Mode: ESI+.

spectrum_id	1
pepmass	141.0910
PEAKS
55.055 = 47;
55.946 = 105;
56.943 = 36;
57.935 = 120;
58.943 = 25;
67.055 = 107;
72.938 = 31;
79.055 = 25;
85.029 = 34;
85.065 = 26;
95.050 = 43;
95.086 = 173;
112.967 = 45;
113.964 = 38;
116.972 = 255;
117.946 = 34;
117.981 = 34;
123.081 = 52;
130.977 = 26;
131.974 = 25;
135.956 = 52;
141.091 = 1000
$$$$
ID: Ion formula C8H13O2+; adduct and structure open. tR 28 s. CE 57.

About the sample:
Acquired on: Thermo Q Exactive HF hybrid Orbitrap
Run details: material: bacterial growth medium; run type: medium control; medium: Brain Heart Infusion; chromatography: HILIC; ACQUITY UPLC BEH Amide (150 x 2.1mm,1.7um)
Title: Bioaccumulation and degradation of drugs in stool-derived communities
